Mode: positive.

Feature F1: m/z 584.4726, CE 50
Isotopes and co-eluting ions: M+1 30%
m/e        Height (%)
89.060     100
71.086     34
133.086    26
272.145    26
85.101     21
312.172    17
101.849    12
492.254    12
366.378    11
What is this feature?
Tentatively CCCCCCCCCCCCCCOCCOCCOCCOCCOCCOCCOCCOCCO or a related isomer (C30H62O9, [M+NH4]+). Likely class: Organooxygen compounds. It comes off at 0.8 min.
Structure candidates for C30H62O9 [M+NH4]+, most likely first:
- CCCCCCCCCCCCCCOCCOCCOCCOCCOCCOCCOCCOCCO: 54%
- not listed: 46%
Fragment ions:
- 71.086 C5H11+
- 85.101 C6H13+
- 89.060 C4H9O2+
- 133.086 C6H13O3+

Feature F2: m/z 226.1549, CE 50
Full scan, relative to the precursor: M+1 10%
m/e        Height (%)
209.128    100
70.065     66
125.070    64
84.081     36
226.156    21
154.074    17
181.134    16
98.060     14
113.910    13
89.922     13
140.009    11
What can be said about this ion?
Likely formula C11H19N3O2 ([M+H]+, ion C11H20N3O2+). Likely class: Carboxylic acids and derivatives. It comes off at 0.1 min.
Structure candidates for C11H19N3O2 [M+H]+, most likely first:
- NCCCCC1NC(=O)C2CCCN2C1=O: 30%
- not listed: 70%
Fragment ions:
- 70.065 C4H8N+
- 84.081 C5H10N+
- 98.060 C5H8NO+
- 125.070 C6H9N2O+
- 154.074 C7H10N2O2+•
- 181.134 C10H17N2O+
- 209.128 C11H17N2O2+
- 226.156 precursor

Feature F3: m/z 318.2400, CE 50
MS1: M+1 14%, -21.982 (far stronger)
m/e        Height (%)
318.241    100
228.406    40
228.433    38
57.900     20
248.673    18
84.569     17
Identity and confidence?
The ion is C18H33NNaO2+. Another ion of the same compound would help confirm this. Much of the strong signal is not assigned to this ion. It comes off at 0.8 min.

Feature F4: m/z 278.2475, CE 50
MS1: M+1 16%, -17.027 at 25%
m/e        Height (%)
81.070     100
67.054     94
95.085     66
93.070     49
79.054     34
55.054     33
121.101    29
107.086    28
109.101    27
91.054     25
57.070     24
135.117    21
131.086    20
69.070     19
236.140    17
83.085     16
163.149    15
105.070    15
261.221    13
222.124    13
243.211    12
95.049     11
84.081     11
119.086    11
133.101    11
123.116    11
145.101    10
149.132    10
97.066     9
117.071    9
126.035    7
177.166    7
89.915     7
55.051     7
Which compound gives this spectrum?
Likely the lipid FA 18:3 amide (C18H31NO, [M+H]+). It comes off at 0.8 min.
Fragment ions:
- 55.054 C4H7+
- 57.070 C4H9+
- 67.054 C5H7+
- 69.070 C5H9+
- 79.054 C6H7+
- 81.070 C6H9+
- 83.085 C6H11+
- 84.081 C5H10N+
- 91.054 C7H7+
- 93.070 C7H9+
- 95.049 C6H7O+
- 95.085 C7H11+
- 97.066 C6H9O+
- 105.070 C8H9+
- 107.086 C8H11+
- 109.101 C8H13+
- 117.071 C9H9+
- 119.086 C9H11+
- 121.101 C9H13+
- 123.116 C9H15+
- 131.086 C10H11+
- 133.101 C10H13+
- 135.117 C10H15+
- 145.101 C11H13+
- 149.132 C11H17+
- 163.149 C12H19+
- 243.211 C18H27+
- 261.221 C18H29O+

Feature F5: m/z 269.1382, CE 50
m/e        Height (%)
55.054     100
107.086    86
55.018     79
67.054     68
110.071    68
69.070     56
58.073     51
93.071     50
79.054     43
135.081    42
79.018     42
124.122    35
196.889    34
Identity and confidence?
Best ion formula, uncertain: C14H21O5+. The spectrum may be mixed. It comes off at 0.8 min.
Fragment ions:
- 55.018 C3H3O+
- 55.054 C4H7+
- 67.054 C5H7+
- 69.070 C5H9+
- 79.018 C5H3O+
- 79.054 C6H7+
- 107.086 C8H11+
- 135.081 C9H11O+

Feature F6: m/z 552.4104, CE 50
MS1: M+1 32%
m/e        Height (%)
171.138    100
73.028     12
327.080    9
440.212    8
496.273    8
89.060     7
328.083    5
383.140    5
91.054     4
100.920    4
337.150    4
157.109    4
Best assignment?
Tentatively CCCCCCCC(=O)OCCOCCOCCOCCOCCOCCOC(=O)CCCCCCC or a related isomer (C28H54O9, [M+NH4]+). A better scan would help confirm this. It comes off at 0.7 min.
Structure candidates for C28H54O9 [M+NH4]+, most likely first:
- CCCCCCCC(=O)OCCOCCOCCOCCOCCOCCOC(=O)CCCCCCC: 38%
- CCCCCCCCCC(=O)OCCOCCOCCOCCOCCOCCOC(=O)CCCCC: 27%
- CCCCCCCC(=O)OCCOCCOCCOCCOCCOCCOC(=O)C(CC)CCCC: 5%
- not listed: 30%
Fragment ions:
- 73.028 C3H5O2+
- 89.060 C4H9O2+
- 91.054 C7H7+
- 171.138 C10H19O2+

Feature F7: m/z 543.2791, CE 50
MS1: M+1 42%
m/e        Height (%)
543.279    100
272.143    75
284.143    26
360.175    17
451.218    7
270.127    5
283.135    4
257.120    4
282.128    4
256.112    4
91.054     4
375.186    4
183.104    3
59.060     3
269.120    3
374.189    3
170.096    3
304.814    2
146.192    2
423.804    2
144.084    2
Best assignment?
Best ion formula, uncertain: C40H35N2+. It comes off at 0.7 min.
Fragment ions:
- 91.054 C7H7+
- 256.112 C19H14N+
- 270.127 C20H16N+
- 272.143 C20H18N+
- 282.128 C21H16N+
- 284.143 C21H18N+
- 360.175 C27H22N+
- 543.279 precursor

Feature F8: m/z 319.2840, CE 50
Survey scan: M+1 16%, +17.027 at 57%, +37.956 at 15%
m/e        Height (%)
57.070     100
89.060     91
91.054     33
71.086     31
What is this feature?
Tentatively 1-[2-[2-(2-butoxyethoxy)ethoxy]ethoxy]octane, CCCCCCCCOCCOCCOCCOCCCC or a related isomer (C18H38O4, [M+H]+). Likely class: Organooxygen compounds. It comes off at 0.7 min.
Structure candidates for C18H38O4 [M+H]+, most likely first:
- Triethylene Glycol Monododecyl Ether, CCCCCCCCCCCCOCCOCCOCCO: 30%
- 1-[2-[2-(2-butoxyethoxy)ethoxy]ethoxy]octane, CCCCCCCCOCCOCCOCCOCCCC: 3%
- not listed: 67%
Fragment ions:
- 57.070 C4H9+
- 71.086 C5H11+
- 91.054 C7H7+

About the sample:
Source: Escherichia coli
Mass spectrometer: Thermo Orbitrap Exploris 240
Sample: dose: 4x MIC; material: culture supernatant; strain: clinical isolate; time: 2 h
Data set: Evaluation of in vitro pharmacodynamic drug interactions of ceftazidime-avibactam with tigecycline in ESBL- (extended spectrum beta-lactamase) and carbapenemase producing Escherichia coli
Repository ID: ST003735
